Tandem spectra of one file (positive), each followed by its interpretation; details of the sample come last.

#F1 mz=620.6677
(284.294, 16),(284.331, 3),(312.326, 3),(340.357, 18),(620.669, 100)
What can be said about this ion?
Tentative composition C42H86NO+. It comes off at 69.0 min.
Peak assignments: 284.294 = C18H38NO+; 284.331 = C19H42N+; 312.326 = C20H42NO+; 340.357 = C22H46NO+; 620.669 = precursor
Chance of each structure for C42H85NO [M+H]+: N-icosyldocosanamide, CCCCCCCCCCCCCCCCCCCCCC(=O)NCCCCCCCCCCCCCCCCCCCC, p=0.30; N-docosylicosanamide, CCCCCCCCCCCCCCCCCCCCCCNC(=O)CCCCCCCCCCCCCCCCCCC, p=0.12; N-tetracosyloctadecanamide, CCCCCCCCCCCCCCCCCCCCCCCCNC(=O)CCCCCCCCCCCCCCCCC, p=0.06; other, p=0.52

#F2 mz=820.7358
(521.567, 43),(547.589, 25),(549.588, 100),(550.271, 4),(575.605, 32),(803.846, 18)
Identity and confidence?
Ion formula C51H98NO6+; adduct and structure open. A better scan would help confirm this. It comes off at 69.2 min.

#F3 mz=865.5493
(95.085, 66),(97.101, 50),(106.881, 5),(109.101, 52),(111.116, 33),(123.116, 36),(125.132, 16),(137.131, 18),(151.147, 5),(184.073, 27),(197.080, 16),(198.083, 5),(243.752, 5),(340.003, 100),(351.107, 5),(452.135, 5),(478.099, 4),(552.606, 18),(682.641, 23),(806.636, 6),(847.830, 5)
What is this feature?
Fragments with one fitting formula: 137.131 C10H17+, 125.132 C9H17+, 123.116 C9H15+, 111.116 C8H15+, 109.101 C8H13+, 97.101 C7H13+, 95.085 C7H11+. No formula scored well. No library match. It comes off at 69.2 min.

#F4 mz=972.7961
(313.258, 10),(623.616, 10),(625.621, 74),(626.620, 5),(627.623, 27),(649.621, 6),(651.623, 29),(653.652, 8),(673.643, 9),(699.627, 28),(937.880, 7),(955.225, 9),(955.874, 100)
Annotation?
Tentative composition C63H106NO6+. It comes off at 69.2 min.

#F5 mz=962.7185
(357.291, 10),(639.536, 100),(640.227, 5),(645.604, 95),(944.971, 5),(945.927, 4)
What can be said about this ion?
Ion formula C63H96NO6+; adduct and structure open. A better scan would help confirm this. It comes off at 69.3 min.
Peak assignments: 639.536 = C45H69NO+•

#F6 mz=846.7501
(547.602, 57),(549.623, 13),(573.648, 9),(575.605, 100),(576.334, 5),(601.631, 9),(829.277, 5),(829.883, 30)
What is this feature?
Ion formula C53H100NO6+; adduct and structure open. A better scan would help confirm this. It comes off at 69.3 min.

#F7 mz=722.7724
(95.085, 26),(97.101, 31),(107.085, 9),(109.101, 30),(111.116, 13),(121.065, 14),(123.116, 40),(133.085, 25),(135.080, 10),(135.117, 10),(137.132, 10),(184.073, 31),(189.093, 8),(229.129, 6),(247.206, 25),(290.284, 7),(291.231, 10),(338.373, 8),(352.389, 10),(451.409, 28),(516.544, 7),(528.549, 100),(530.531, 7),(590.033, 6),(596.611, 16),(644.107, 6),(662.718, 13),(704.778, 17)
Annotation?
Fragments with one fitting formula: 137.132 C10H17+, 135.117 C10H15+, 135.080 C9H11O+, 133.085 C6H13O3+, 123.116 C9H15+, 121.065 C8H9O+, 111.116 C8H15+, 109.101 C8H13+, 107.085 C8H11+, 97.101 C7H13+, 95.085 C7H11+. Often a marker: 133.085 (polyethylene glycol unit); isomers are possible. No formula scored well. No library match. It comes off at 69.4 min.

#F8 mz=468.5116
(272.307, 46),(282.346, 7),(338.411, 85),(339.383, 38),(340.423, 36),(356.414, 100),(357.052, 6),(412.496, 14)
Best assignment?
Ion formula C31H66NO+; adduct and structure open. A better scan would help confirm this. Some main peaks are unassigned, so the spectrum may be mixed. It comes off at 69.5 min.

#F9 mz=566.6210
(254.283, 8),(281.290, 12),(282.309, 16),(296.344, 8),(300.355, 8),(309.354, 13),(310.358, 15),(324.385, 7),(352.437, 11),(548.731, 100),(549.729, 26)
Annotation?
Ion formula C38H80NO+; adduct and structure open. A better scan would help confirm this. It comes off at 69.5 min.

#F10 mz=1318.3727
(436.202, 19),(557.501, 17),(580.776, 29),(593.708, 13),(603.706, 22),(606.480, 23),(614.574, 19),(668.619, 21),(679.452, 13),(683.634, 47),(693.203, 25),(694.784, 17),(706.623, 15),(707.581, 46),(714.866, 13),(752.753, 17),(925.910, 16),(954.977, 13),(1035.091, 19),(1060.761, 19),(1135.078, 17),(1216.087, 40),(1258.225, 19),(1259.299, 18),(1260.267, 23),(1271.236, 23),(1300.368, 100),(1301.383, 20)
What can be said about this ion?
Neutral losses: H2O to 1300.368, C3H9N to 1259.299. No formula scored well. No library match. It comes off at 69.6 min.

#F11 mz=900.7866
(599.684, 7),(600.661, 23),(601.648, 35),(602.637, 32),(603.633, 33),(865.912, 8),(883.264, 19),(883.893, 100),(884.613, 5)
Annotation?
Tentative composition C57H104NO6+. What was isolated is the M+2 isotope of that ion. It comes off at 69.6 min.

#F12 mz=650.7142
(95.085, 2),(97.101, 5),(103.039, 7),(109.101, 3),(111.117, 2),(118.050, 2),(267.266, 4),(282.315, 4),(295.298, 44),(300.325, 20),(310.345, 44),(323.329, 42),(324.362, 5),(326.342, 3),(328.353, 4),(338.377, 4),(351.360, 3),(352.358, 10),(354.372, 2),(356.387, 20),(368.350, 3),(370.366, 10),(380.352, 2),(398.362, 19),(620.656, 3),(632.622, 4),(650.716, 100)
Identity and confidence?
Candidate ion formulas, none certain: C44H92NO+ 0.54. If C44H92NO+: fragments: 356.387 C23H50NO+, 354.372 C23H48NO+, 351.360 C24H47O+, 338.377 C23H48N+, 326.342 C21H44NO+, 324.362 C22H46N+, 323.329 C22H43O+, 310.345 C21H44N+, 300.325 C19H42NO+, 295.298 C20H39O+, 282.315 C19H40N+, 111.117 C8H15+, 109.101 C8H13+, 97.101 C7H13+, 95.085 C7H11+. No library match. It comes off at 69.7 min.

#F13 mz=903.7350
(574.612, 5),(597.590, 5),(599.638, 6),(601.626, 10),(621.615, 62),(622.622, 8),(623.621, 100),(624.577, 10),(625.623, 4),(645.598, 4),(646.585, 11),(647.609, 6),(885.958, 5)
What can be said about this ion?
Ion formula C57H100NaO6+; adduct and structure open. A better scan would help confirm this. It comes off at 69.7 min.

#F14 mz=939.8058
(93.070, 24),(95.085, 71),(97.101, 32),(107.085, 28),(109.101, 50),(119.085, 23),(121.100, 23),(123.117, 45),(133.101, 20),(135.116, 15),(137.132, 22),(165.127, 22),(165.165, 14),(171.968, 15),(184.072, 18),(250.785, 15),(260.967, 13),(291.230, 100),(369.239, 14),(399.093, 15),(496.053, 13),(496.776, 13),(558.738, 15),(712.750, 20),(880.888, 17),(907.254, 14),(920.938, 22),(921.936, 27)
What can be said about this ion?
Fragments with one fitting formula: 165.127 C11H17O+, 137.132 C10H17+, 135.116 C10H15+, 133.101 C10H13+, 123.117 C9H15+, 121.100 C9H13+, 119.085 C9H11+, 109.101 C8H13+, 107.085 C8H11+, 97.101 C7H13+, 95.085 C7H11+, 93.070 C7H9+. No formula scored well. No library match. It comes off at 69.7 min.

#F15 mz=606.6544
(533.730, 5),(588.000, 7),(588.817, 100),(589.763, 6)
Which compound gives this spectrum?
Reads as inorganic or metal-containing ion. It comes off at 69.8 min.

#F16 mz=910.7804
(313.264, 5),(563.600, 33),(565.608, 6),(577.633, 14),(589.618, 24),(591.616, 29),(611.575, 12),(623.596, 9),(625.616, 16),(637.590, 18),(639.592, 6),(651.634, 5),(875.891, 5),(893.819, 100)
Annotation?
Tentative composition C58H104NO6+. It comes off at 69.8 min.

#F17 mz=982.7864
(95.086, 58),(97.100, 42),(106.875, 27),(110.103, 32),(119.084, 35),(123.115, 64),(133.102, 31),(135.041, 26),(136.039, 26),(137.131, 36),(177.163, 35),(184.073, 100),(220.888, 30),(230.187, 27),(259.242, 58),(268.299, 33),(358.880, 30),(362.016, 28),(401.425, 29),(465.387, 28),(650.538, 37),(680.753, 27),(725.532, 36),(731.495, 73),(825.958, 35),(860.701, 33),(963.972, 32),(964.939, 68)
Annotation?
Fragments with one fitting formula: 97.100 C7H13+, 95.086 C7H11+. No formula scored well. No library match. It comes off at 69.9 min.

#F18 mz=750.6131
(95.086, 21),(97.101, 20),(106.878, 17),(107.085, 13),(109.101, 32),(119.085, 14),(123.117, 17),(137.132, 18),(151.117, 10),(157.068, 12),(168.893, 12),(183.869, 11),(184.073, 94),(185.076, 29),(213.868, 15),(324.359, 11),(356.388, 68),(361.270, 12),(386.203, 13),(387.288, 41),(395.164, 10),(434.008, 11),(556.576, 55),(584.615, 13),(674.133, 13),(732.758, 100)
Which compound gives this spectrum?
Fragments with one fitting formula: 137.132 C10H17+, 123.117 C9H15+, 119.085 C9H11+, 109.101 C8H13+, 107.085 C8H11+, 97.101 C7H13+, 95.086 C7H11+. No formula scored well. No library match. It comes off at 69.9 min.

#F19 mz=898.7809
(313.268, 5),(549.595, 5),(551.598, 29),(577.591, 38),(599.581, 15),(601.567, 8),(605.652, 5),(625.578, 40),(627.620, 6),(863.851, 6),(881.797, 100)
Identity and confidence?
Tentative composition C57H104NO6+. It comes off at 70.0 min.
Peak assignments: 549.595 = C38H77O+; 577.591 = C39H77O2+; 625.578 = C42H75NO2+•

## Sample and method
Species: Homo sapiens
MS platform: LTQ Orbitrap Velos
Preparation in this study: MPLEx chloroform/methanol extraction of cells, lipid (organic) phase dried; LC-MS/MS lipidomics in positive mode on a C18 HSS T3 column, LTQ Orbitrap Velos.
Material: primary lung fibroblasts
Treatment: icMERS-CoV infection
Time: 0 h
Method: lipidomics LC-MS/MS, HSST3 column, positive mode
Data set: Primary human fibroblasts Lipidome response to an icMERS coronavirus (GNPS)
